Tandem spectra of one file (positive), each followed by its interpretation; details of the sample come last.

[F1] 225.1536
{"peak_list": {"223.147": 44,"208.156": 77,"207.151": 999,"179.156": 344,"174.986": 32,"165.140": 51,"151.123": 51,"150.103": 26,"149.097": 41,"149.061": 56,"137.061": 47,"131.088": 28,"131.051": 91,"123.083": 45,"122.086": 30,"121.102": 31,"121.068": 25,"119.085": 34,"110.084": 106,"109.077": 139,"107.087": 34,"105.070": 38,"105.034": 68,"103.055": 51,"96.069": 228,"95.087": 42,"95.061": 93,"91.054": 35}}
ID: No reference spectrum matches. No formula scored well. RT 2.7 min.

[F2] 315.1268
{"peak_list": {"313.167": 84,"296.191": 26,"246.137": 27,"202.111": 125,"193.138": 25,"175.086": 27,"160.034": 25,"151.080": 31,"151.048": 28,"150.063": 73,"149.061": [999, "C9H9O2+"],"147.084": 31,"145.049": [53, "C6H9O4+"],"139.079": 27,"135.081": 31,"133.103": 31,"125.061": 28,"123.118": 40,"123.083": 34,"123.045": 27,"121.067": 28,"119.086": 28,"109.066": 26,"107.085": 31,"106.039": 35,"105.034": [364, "C7H5O+"],"102.092": 85,"95.086": [42, "C7H11+"]}}
ID: Tentatively Diethylene glycol dibenzoate, O=C(OCCOCCOC(=O)c1ccccc1)c1ccccc1 (C18H18O5, [M+H]+). This scan alone may not settle the call. RT 2.7 min.
Structure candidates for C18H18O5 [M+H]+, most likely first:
  Diethylene glycol dibenzoate, O=C(OCCOCCOC(=O)c1ccccc1)c1ccccc1, p=62%
  something else, p=38%

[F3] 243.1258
{"peak_list": {"207.140": 620,"167.108": [125, "C10H15O2+ (loss of C2H4O3)"],"165.133": 90,"150.104": 165,"149.098": [999, "C10H13O+ (loss of C2H6O4)"],"147.119": 100,"143.109": 91,"137.097": [106, "C9H13O+"],"135.081": [91, "C9H11O+"],"133.102": [106, "C10H13+"],"131.086": [147, "C10H11+"],"125.099": 82,"124.086": 80,"123.082": [361, "C8H11O+"],"121.102": [128, "C9H13+"],"119.087": [185, "C9H11+"],"111.082": [95, "C7H11O+"],"109.065": [190, "C7H9O+"],"107.086": [209, "C8H11+"],"105.070": [293, "C8H9+"],"99.046": [165, "C5H7O2+"],"97.066": [93, "C6H9O+"],"95.086": [95, "C7H11+"],"95.051": [130, "C6H7O+"],"93.071": [123, "C7H9+"],"91.056": [75, "C7H7+"],"81.072": [181, "C6H9+"],"79.055": [126, "C6H7+"]}}
ID: C12H19O5+; most likely C12H18O5 as [M+H]+. No structure assigned. RT 2.7 min.

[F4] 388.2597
{"peak_list": {"386.231": 52,"372.239": 37,"371.233": [195, "C17H31N4O5+ (loss of NH3)"],"327.206": 37,"283.179": [66, "C13H23N4O3+"],"221.140": 54,"209.158": 47,"197.119": [80, "C11H17O3+"],"179.109": 53,"177.115": 408,"177.058": 76,"153.091": [62, "C9H13O2+"],"151.077": [40, "C9H11O2+"],"149.098": [69, "C10H13O+"],"141.019": 32,"137.062": [86, "C8H9O2+"],"134.091": 82,"133.088": 999,"129.104": 34,"125.098": [42, "C8H13O+"],"123.082": 39,"120.082": 36,"114.067": [46, "C4H8N3O+"],"102.093": [45, "C5H12NO+"],"90.064": 52,"89.060": 857,"87.045": 32,"86.098": 38}}
ID: Best ion formula, uncertain: C17H34N5O5+. The call may need more than this one scan. RT 2.8 min.

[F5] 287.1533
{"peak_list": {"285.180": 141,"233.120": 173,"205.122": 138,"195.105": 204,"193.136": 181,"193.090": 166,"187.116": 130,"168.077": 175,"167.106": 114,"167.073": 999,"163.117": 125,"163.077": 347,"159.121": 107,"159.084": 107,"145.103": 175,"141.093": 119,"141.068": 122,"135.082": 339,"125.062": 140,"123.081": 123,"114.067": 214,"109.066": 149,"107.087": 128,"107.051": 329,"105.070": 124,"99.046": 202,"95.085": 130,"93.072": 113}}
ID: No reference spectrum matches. No formula scored well. Precursor loses 3 H2O to 233.120. Small ions: 125.062 C7H9O2+, 107.087 C8H11+. RT 2.8 min.

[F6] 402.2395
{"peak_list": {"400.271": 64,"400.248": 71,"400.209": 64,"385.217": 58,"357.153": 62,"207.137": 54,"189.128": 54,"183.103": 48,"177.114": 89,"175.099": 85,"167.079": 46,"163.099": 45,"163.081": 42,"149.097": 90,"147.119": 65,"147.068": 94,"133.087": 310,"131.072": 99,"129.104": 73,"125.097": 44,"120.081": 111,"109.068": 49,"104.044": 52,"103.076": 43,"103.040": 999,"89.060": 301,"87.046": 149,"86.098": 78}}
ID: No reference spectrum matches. No formula scored well. Small ions: 89.060 C4H9O2+, 87.046 C4H7O2+, 86.098 C5H12N+. Possible markers: 89.060 (polyethylene glycol unit). RT 2.8 min.

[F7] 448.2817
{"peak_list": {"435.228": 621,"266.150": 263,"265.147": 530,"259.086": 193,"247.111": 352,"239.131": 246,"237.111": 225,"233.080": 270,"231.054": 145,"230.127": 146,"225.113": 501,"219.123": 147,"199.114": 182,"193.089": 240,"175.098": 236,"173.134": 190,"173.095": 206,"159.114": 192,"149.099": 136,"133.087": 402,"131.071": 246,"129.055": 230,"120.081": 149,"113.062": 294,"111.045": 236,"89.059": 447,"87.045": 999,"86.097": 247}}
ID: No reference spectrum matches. No formula scored well. Small ions: 89.059 C4H9O2+, 87.045 C4H7O2+, 86.097 C5H12N+. Possible markers: 89.059 (polyethylene glycol unit), 86.097 (leucine or isoleucine immonium). RT 2.9 min.

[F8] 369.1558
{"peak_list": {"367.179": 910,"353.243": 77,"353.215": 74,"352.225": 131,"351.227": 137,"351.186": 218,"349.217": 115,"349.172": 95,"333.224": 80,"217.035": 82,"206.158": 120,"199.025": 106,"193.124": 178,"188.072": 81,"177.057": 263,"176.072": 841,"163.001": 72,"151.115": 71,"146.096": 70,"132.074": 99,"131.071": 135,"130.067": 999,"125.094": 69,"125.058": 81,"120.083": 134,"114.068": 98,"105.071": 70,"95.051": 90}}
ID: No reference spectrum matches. No formula scored well. Precursor loses C6H8O6 to 193.124. Small ions: 95.051 C6H7O+. RT 2.9 min.

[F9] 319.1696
{"peak_list": {"319.169": [150, "C17H23N2O4+ precursor"],"271.050": 44,"265.147": [139, "C15H21O4+ (loss of C2H2N2)"],"260.095": [70, "C14H14NO4+ (loss of C3H9N)"],"247.138": 57,"223.138": 34,"207.105": 42,"205.125": [77, "C13H17O2+"],"189.093": 33,"181.053": 60,"176.074": 176,"165.094": 60,"153.093": 57,"149.098": 42,"146.099": 39,"145.103": [50, "C11H13+"],"144.103": [61, "C7H14NO2+"],"137.100": 53,"137.061": [75, "C8H9O2+"],"131.070": 98,"130.067": [999, "C9H8N+"],"123.085": 44,"122.097": 39,"119.088": 44,"109.066": [78, "C7H9O+"],"99.046": [84, "C5H7O2+"],"95.050": [67, "C6H7O+"],"85.030": [234, "C4H5O2+"]}}
ID: Best ion formula, uncertain: C17H23N2O4+. This scan alone may not settle the call. RT 2.9 min.
Structure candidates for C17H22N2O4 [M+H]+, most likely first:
  C[N+](C)(C)CC(CC(=O)[O-])OC(=O)Cc1c[nH]c2ccccc12, p=33%
  something else, p=67%

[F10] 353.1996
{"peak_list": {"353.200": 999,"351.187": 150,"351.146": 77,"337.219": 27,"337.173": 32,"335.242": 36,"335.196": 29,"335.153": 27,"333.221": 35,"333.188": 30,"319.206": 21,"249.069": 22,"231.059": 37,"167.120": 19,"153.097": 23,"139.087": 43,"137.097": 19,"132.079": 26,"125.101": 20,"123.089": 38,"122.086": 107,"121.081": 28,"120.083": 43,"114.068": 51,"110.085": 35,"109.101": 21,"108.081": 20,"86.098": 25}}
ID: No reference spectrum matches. No formula scored well. Small ions: 108.081 C7H10N+, 86.098 C5H12N+. Possible markers: 86.098 (leucine or isoleucine immonium). RT 2.9 min.

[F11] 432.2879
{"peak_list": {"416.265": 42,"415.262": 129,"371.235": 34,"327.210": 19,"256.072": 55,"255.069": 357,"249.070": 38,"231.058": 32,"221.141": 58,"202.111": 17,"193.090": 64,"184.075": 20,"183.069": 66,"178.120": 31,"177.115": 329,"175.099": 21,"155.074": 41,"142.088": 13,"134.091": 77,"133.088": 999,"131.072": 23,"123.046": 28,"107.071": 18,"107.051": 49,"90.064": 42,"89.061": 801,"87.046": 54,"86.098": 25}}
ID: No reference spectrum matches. No formula scored well. Precursor loses NH3 to 415.262. Small ions: 89.061 C4H9O2+, 87.046 C4H7O2+. Possible markers: 89.061 (polyethylene glycol unit). RT 3.0 min.

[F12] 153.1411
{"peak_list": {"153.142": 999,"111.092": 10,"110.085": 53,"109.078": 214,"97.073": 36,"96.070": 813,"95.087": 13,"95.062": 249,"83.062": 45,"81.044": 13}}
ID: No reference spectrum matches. No formula scored well. Small ions: 109.078 C6H9N2+, 95.062 C5H7N2+, 83.062 C4H7N2+. RT 3.0 min.

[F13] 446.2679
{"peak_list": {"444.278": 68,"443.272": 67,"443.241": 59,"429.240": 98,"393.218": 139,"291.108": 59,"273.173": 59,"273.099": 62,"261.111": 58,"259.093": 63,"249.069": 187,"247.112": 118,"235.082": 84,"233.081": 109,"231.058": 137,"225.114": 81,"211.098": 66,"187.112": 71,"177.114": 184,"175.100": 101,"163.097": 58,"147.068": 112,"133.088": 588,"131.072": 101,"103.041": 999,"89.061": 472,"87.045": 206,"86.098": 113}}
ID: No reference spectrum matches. Formula candidates: C21H40N3O5S+, score 0.24. Small ions: 89.061 C4H9O2+, 87.045 C4H7O2+, 86.098 C5H12N+. Possible markers: 89.061 (polyethylene glycol unit). RT 3.0 min.

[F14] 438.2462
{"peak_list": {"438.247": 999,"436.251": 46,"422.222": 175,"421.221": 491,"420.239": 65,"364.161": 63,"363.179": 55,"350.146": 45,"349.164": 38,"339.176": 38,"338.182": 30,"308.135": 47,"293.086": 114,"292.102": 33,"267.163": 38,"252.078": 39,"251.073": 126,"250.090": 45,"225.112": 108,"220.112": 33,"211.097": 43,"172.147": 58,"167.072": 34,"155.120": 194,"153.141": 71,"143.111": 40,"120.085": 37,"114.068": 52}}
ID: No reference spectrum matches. No formula scored well. Precursor loses NH3 to 421.221, H2O to 420.239. RT 3.0 min.

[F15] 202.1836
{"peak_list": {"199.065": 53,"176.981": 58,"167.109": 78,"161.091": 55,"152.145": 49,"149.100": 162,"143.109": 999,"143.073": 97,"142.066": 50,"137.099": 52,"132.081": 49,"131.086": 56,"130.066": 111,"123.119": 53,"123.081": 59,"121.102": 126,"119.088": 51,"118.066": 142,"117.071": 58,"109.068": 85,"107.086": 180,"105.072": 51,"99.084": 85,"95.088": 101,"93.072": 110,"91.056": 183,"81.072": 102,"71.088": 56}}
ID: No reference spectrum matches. No formula scored well. Precursor loses C3H9N to 143.109. RT 3.0 min.

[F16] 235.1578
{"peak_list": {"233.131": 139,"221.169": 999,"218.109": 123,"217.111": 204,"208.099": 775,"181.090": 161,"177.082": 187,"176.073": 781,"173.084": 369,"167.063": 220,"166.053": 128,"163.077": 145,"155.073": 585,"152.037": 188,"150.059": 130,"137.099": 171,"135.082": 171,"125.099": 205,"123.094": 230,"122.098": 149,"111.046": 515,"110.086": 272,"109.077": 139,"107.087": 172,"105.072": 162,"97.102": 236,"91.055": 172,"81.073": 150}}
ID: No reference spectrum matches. No formula scored well. Small ions: 122.098 C8H12N+, 109.077 C6H9N2+, 97.102 C7H13+. RT 3.1 min.

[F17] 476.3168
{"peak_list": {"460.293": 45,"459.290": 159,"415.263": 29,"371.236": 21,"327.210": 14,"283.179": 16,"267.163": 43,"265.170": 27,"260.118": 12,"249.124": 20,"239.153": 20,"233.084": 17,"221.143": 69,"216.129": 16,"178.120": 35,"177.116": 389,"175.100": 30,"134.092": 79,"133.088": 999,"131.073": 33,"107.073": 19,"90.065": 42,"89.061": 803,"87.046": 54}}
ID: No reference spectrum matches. Formula candidates: C24H47NO6P+, score 0.23. Precursor loses NH3 to 459.290. Small ions: 89.061 C4H9O2+, 87.046 C4H7O2+. Possible markers: 89.061 (polyethylene glycol unit). RT 3.1 min.

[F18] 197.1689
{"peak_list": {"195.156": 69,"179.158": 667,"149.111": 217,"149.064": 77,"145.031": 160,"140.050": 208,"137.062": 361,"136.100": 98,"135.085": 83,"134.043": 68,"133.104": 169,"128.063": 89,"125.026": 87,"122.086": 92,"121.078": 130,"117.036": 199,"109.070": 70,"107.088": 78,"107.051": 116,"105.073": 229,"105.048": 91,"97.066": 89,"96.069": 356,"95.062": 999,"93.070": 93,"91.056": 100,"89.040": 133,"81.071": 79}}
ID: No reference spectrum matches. No formula scored well. Precursor loses H2O to 179.158. RT 3.1 min.

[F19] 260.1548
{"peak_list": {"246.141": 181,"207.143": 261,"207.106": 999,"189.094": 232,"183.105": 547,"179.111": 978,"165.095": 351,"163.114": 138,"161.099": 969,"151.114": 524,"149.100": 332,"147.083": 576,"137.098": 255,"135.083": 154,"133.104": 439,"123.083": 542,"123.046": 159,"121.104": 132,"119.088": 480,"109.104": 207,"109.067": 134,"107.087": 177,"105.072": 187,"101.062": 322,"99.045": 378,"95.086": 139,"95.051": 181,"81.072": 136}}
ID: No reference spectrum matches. No formula scored well. Small ions: 107.087 C8H11+, 95.086 C7H11+. RT 3.1 min.

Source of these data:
Source: Homo sapiens
Mass spectrometer: impact
Preparation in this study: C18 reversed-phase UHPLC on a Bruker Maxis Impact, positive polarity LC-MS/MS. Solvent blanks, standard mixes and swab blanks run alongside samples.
Run details: material: Stool; method: C18 RP-UHPLC, positive mode, Bruker Maxis Impact
Study: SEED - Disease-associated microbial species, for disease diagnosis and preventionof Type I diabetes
